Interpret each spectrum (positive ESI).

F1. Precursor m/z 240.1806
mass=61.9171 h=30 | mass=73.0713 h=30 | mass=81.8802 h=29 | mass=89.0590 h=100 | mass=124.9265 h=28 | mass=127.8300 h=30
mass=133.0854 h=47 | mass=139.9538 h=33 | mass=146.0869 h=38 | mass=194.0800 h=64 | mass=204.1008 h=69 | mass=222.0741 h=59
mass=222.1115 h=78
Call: The ion is C10H26NO5+. A better scan would help confirm this. It comes off at 1.7 min.

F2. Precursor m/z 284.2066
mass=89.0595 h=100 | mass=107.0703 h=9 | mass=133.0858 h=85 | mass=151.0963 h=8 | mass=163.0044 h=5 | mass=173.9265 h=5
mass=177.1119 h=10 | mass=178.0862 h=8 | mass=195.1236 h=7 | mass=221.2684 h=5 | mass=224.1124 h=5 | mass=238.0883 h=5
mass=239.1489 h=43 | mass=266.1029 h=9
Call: Likely formula C12H26O6 ([M+NH4]+, ion C12H30NO6+). Class: Organooxygen compounds. A better scan would help confirm this. It comes off at 2.1 min.
Possible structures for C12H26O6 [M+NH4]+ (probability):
  3,6,9,12,15-Pentaoxaheptadecan-1-ol, CCOCCOCCOCCOCCOCCO 33%
  other 67%
Fragment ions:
  89.0595 C4H9O2+
  107.0703 C4H11O3+
  133.0858 C6H13O3+
  151.0963 C6H15O4+
  239.1489 C10H23O6+ (C2H7N lost)

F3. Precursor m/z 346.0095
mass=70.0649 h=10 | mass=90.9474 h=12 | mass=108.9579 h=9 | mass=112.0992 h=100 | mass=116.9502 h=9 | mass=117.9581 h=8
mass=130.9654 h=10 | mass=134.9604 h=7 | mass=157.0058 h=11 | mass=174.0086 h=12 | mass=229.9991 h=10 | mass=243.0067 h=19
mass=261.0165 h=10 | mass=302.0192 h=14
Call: Precursor loses CO2 to 302.0192. Fragments with one fitting formula: 70.0649 C4H8N+. It comes off at 1.0 min.

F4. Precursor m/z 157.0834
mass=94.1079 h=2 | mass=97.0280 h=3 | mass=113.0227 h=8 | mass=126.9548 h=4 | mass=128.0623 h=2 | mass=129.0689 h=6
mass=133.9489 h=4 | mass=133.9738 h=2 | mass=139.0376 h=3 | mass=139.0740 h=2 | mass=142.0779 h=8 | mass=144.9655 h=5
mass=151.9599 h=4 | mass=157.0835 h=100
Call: Fragments with one fitting formula: 113.0227 C5H5O3+, 97.0280 C5H5O2+. It comes off at 2.2 min.

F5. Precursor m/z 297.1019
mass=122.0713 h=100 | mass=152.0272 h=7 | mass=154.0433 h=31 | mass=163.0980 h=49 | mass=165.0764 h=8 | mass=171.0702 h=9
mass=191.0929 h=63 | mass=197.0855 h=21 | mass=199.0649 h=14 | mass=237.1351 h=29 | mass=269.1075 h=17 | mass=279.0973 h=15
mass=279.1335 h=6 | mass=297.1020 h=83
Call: Best ion formula, uncertain: C12H17N4O3S+. It comes off at 1.3 min.
Fragment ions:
  122.0713 C6H8N3+
  152.0272 C6H6N3S+
  154.0433 C6H8N3S+
  163.0980 C8H11N4+
  165.0764 C7H9N4O+
  171.0702 C6H11N4S+
  191.0929 C9H11N4O+
  197.0855 C8H13N4S+
  199.0649 C7H11N4OS+ (C5H6O2 lost)
  237.1351 C11H17N4O2+ (COS lost)
  297.1020 C12H17N4O3S+ (precursor)

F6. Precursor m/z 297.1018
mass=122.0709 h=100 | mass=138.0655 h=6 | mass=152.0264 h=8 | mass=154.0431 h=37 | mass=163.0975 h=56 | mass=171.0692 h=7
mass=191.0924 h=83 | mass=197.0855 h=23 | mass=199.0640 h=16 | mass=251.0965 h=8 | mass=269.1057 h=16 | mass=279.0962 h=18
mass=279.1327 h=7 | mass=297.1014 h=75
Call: Best ion formula, uncertain: C12H17N4O3S+. It comes off at 1.4 min.
Fragment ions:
  122.0709 C6H8N3+
  138.0655 C6H8N3O+
  152.0264 C6H6N3S+
  154.0431 C6H8N3S+
  163.0975 C8H11N4+
  171.0692 C6H11N4S+
  191.0924 C9H11N4O+
  197.0855 C8H13N4S+
  199.0640 C7H11N4OS+ (C5H6O2 lost)
  251.0965 C11H15N4OS+ (CH2O2 lost)
  269.1057 C11H17N4O2S+ (CO lost)
  297.1014 C12H17N4O3S+ (precursor)

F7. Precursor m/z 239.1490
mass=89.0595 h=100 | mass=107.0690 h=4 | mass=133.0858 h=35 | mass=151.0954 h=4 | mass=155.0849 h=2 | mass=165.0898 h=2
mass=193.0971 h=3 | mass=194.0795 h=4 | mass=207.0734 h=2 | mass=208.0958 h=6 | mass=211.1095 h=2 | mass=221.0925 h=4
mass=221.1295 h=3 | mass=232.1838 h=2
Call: Likely pentaethylene glycol, OCCOCCOCCOCCOCCO (C10H22O6, [M+H]+). Class: Organooxygen compounds. A better scan would help confirm this. It comes off at 1.9 min.
Possible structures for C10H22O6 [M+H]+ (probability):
  pentaethylene glycol, OCCOCCOCCOCCOCCO 71%
  other 29%
Fragment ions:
  89.0595 C4H9O2+ (piece *CCOCCO)
  133.0858 C6H13O3+ (piece *CCOCCOCCO)
  151.0954 C6H15O4+ (piece *OCCOCCOCCO)

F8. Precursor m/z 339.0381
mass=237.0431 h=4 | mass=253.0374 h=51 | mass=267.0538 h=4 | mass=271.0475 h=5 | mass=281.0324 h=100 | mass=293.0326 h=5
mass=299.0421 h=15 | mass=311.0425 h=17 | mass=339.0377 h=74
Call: Reads as metal adduct ion. It comes off at 1.0 min.

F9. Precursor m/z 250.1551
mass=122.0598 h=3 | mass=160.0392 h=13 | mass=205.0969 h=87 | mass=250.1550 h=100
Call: Best ion formula, uncertain: C13H20N3O2+. It comes off at 1.9 min.
Fragment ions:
  205.0969 C11H13N2O2+ (C2H7N lost)
  250.1550 C13H20N3O2+ (precursor)

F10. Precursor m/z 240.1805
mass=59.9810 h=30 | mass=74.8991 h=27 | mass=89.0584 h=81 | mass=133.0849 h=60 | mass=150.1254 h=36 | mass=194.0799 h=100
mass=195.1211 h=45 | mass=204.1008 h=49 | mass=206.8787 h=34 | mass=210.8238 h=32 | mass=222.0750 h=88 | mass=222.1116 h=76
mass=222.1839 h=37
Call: Best ion formula, uncertain: C10H26NO5+. A better scan would help confirm this. It comes off at 1.5 min.

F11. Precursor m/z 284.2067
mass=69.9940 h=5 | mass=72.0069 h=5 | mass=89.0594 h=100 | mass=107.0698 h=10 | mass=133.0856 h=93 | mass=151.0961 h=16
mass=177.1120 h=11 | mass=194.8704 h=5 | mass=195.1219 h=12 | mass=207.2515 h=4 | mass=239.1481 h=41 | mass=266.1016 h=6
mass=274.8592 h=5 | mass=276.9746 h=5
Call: [M+NH4]+ of C12H26O6; best candidate, uncertain: 3,6,9,12,15-Pentaoxaheptadecan-1-ol, CCOCCOCCOCCOCCOCCO. Class: Organooxygen compounds. It comes off at 2.2 min.
Possible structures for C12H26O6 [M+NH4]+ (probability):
  3,6,9,12,15-Pentaoxaheptadecan-1-ol, CCOCCOCCOCCOCCOCCO 53%
  other 47%
Fragment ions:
  89.0594 C4H9O2+
  107.0698 C4H11O3+
  133.0856 C6H13O3+
  151.0961 C6H15O4+
  195.1219 C8H19O5+ (C4H11NO lost)
  239.1481 C10H23O6+ (C2H7N lost)

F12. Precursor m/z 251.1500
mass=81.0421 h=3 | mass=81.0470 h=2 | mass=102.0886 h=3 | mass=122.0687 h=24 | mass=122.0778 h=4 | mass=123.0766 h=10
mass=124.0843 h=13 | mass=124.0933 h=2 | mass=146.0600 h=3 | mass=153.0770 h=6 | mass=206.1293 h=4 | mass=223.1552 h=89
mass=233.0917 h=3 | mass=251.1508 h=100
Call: Best ion formula, uncertain: C12H19N4O2+. Class: Diazines. A better scan would help confirm this. It comes off at 1.2 min.
Possible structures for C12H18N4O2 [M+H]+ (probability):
  CC(=CCCO)N(C=O)Cc1cnc(C)nc1N 12%
  CCC(=O)C(C)N(C=O)Cc1cnc(C)nc1N (in silico) 6%
  other 82%
Fragment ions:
  153.0770 C6H9N4O+ (C6H10O lost)
  206.1293 C11H16N3O+ (CH3NO lost)
  223.1552 C11H19N4O+ (CO lost)
  251.1508 C12H19N4O2+ (precursor)

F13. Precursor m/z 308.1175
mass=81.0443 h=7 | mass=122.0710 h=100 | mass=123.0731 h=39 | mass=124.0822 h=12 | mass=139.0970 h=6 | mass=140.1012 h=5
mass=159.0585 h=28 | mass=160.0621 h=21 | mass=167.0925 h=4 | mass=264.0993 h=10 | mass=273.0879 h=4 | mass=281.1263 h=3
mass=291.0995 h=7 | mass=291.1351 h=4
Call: Best ion formula, uncertain: C13H18N5O2S+. A better scan would help confirm this. It comes off at 1.1 min.
Fragment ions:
  81.0443 C4H5N2+
  122.0710 C6H8N3+
  139.0970 C6H11N4+
  159.0585 C6H11N2OS+
  160.0621 C7H6N5+

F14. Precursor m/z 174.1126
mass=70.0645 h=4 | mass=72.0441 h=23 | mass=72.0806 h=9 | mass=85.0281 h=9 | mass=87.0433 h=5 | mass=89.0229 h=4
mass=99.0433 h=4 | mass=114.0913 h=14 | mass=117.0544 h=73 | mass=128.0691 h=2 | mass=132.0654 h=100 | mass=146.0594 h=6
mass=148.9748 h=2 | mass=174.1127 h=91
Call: Likely formula C8H15NO3 ([M+H]+, ion C8H16NO3+). It comes off at 1.8 min.
Possible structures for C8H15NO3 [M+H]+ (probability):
  methyl 2-propan-2-yl-1,2-oxazolidine-5-carboxylate, COC(=O)C1CCN(C(C)C)O1 17%
  other 83%
Fragment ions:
  72.0441 C3H6NO+
  72.0806 C4H10N+
  85.0281 C4H5O2+ (C4H11NO lost)
  87.0433 C4H7O2+ (C4H9NO lost)
  114.0913 C6H12NO+ (C2H4O2 lost)
  117.0544 C5H9O3+ (C3H7N lost)
  132.0654 C5H10NO3+ (C3H6 lost)
  174.1127 C8H16NO3+ (precursor)

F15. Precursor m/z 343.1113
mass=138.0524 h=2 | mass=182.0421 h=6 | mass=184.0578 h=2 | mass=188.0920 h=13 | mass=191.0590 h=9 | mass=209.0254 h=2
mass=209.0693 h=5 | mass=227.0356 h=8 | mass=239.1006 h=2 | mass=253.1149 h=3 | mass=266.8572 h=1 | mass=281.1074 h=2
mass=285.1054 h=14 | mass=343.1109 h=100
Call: Likely formula C12H20N2O8 ([M+Na]+, ion C12H20N2NaO8+). Class: Carboxylic acids and derivatives. It comes off at 1.9 min.
Possible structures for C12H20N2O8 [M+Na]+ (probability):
  COC(=O)CN(CCN(CC(=O)O)CC(=O)O)CC(=O)OC 21%
  O=C(O)CN(CCCCN(CC(=O)O)CC(=O)O)CC(=O)O 7%
  CC(=O)OCCN(CCN(CC(=O)O)CC(=O)O)CC(=O)O 4%
  other 68%
Fragment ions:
  138.0524 C5H9NNaO2+
  182.0421 C6H9NNaO4+
  184.0578 C6H11NNaO4+
  188.0920 C8H14NO4+
  239.1006 C9H16N2NaO4+
  253.1149 C10H18N2NaO4+ (C2H2O4 lost)
  285.1054 C10H18N2NaO6+ (C2H2O2 lost)
  343.1109 C12H20N2NaO8+ (precursor)

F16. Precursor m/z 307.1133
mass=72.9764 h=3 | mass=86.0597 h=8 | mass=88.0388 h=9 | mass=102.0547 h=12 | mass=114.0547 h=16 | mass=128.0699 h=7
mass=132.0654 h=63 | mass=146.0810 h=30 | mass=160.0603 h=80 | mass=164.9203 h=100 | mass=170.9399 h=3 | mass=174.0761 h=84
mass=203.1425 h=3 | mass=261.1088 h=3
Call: Likely formula C11H18N2O8 ([M+H]+, ion C11H19N2O8+). Class: Carboxylic acids and derivatives. It comes off at 0.9 min.
Possible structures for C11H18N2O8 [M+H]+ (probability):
  CC(C(=O)O)N(CCN(CC(=O)O)CC(=O)O)CC(=O)O 14%
  COC(=O)CN(CCN(CC(=O)O)CC(=O)O)CC(=O)O (in silico) 4%
  CC(CN(CC(=O)O)CC(=O)O)N(CC(=O)O)CC(=O)O 3%
  other 79%
Fragment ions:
  86.0597 C4H8NO+
  88.0388 C3H6NO2+
  102.0547 C4H8NO2+
  114.0547 C5H8NO2+
  128.0699 C6H10NO2+
  132.0654 C5H10NO3+
  146.0810 C6H12NO3+
  160.0603 C6H10NO4+
  174.0761 C7H12NO4+

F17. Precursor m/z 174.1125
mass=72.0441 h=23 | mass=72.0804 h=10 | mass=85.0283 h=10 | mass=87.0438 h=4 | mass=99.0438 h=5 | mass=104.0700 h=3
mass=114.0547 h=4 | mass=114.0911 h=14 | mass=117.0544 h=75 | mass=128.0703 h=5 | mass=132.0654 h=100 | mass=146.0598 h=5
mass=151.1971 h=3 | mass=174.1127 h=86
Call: Likely formula C8H15NO3 ([M+H]+, ion C8H16NO3+). It comes off at 1.7 min.
Possible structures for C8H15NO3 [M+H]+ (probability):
  methyl 2-propan-2-yl-1,2-oxazolidine-5-carboxylate, COC(=O)C1CCN(C(C)C)O1 17%
  other 83%
Fragment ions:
  72.0441 C3H6NO+
  72.0804 C4H10N+
  85.0283 C4H5O2+ (C4H11NO lost)
  87.0438 C4H7O2+ (C4H9NO lost)
  99.0438 C5H7O2+ (C3H9NO lost)
  114.0911 C6H12NO+ (C2H4O2 lost)
  117.0544 C5H9O3+ (C3H7N lost)
  128.0703 C6H10NO2+ (C2H6O lost)
  132.0654 C5H10NO3+ (C3H6 lost)
  174.1127 C8H16NO3+ (precursor)

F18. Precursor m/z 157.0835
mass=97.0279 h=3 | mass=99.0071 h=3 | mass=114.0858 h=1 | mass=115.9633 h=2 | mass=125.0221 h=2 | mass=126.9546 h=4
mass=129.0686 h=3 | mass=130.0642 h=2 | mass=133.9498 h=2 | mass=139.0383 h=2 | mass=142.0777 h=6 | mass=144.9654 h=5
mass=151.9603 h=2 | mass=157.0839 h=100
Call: Fragments with one fitting formula: 99.0071 C4H3O3+, 97.0279 C5H5O2+. It comes off at 1.5 min.

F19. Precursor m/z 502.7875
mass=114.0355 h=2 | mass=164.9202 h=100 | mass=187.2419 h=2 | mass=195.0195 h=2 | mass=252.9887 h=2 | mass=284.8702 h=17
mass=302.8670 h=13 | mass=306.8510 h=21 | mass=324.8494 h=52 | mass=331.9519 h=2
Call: Reads as inorganic or metal-containing ion. It comes off at 1.0 min.

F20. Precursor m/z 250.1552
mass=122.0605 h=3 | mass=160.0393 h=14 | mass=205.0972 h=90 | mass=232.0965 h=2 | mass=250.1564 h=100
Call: Formula candidates: C13H20N3O2+ (score 0.38, explains 62%). Precursor loses C2H7N to 205.0972. It comes off at 1.8 min.

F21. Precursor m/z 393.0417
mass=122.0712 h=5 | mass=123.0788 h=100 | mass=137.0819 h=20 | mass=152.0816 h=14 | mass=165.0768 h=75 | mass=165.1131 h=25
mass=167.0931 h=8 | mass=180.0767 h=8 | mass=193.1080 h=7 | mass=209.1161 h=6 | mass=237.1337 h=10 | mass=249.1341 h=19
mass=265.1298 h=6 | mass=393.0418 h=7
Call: Fragments with one fitting formula: 165.1131 C8H13N4+, 152.0816 C7H10N3O+, 137.0819 C6H9N4+, 122.0712 C6H8N3+. It comes off at 1.2 min.

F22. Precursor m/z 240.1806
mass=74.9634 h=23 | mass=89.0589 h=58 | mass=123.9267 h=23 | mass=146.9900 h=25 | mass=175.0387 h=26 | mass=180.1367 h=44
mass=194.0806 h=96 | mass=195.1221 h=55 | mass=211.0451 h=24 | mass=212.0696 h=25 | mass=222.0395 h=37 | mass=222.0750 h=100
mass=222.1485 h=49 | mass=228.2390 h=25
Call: Best ion formula, uncertain: C10H26NO5+. A better scan would help confirm this. It comes off at 1.3 min.

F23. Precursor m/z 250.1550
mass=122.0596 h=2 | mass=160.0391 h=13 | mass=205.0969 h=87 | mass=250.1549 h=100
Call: Best ion formula, uncertain: C13H20N3O2+. It comes off at 2.2 min.
Fragment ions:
  205.0969 C11H13N2O2+ (C2H7N lost)
  250.1549 C13H20N3O2+ (precursor)

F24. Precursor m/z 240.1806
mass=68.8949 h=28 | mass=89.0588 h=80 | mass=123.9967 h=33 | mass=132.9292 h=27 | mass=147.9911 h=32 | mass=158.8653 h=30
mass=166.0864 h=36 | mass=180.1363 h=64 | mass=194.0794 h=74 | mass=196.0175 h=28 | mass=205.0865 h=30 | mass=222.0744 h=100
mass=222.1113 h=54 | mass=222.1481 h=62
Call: Best ion formula, uncertain: C10H26NO5+. A better scan would help confirm this. It comes off at 1.3 min.

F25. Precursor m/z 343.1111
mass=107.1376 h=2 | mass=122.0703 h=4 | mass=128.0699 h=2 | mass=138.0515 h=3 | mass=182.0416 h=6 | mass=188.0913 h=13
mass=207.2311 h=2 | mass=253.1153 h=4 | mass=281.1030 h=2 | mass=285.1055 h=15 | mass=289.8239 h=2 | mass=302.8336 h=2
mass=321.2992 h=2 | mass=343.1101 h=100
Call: Likely formula C12H20N2O8 ([M+Na]+, ion C12H20N2NaO8+). It comes off at 2.0 min.
Possible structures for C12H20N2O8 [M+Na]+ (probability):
  O=C(O)CN(CCCCN(CC(=O)O)CC(=O)O)CC(=O)O 37%
  O=C(O)CCN(CCC(=O)O)CCN(CC(=O)O)CC(=O)O 11%
  CC(=O)OCCN(CCN(CC(=O)O)CC(=O)O)CC(=O)O 10%
  CC(CCN(CC(=O)O)CC(=O)O)N(CC(=O)O)CC(=O)O 4%
  COC(=O)CN(CCN(CC(=O)O)CC(=O)O)CC(=O)OC 3%
  other 35%
Fragment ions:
  128.0699 C6H10NO2+
  138.0515 C5H9NNaO2+
  182.0416 C6H9NNaO4+
  188.0913 C8H14NO4+
  253.1153 C10H18N2NaO4+ (C2H2O4 lost)
  285.1055 C10H18N2NaO6+ (C2H2O2 lost)
  343.1101 C12H20N2NaO8+ (precursor)

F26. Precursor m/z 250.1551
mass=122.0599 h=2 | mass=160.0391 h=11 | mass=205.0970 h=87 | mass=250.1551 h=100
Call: Best ion formula, uncertain: C13H20N3O2+. It comes off at 2.1 min.
Fragment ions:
  205.0970 C11H13N2O2+ (C2H7N lost)
  250.1551 C13H20N3O2+ (precursor)

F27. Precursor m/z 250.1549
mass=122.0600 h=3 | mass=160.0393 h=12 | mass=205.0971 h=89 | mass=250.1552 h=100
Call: Best ion formula, uncertain: C13H20N3O2+. It comes off at 2.1 min.
Fragment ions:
  205.0971 C11H13N2O2+ (C2H7N lost)
  250.1552 C13H20N3O2+ (precursor)

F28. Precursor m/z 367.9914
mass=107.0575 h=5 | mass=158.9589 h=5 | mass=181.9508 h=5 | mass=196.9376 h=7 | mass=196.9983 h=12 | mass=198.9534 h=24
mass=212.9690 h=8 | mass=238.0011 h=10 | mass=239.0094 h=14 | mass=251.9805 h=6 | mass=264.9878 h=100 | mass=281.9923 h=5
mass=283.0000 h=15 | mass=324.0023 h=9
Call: Formula candidates: C10H10NO12S+ (score 0.22, explains 75%). It comes off at 1.0 min.

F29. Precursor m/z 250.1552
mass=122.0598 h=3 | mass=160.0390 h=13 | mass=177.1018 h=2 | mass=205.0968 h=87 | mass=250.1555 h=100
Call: Best ion formula, uncertain: C13H20N3O2+. It comes off at 1.8 min.
Fragment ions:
  205.0968 C11H13N2O2+ (C2H7N lost)
  250.1555 C13H20N3O2+ (precursor)

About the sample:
Source given for the study: environmental samples
Acquired on: Q Exactive
Preparation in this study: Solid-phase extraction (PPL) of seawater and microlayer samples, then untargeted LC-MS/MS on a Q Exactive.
Setting: seaspray mesocosm
Extract: solid-phase extraction (PPL)
Material: sea surface microlayer
Dataset: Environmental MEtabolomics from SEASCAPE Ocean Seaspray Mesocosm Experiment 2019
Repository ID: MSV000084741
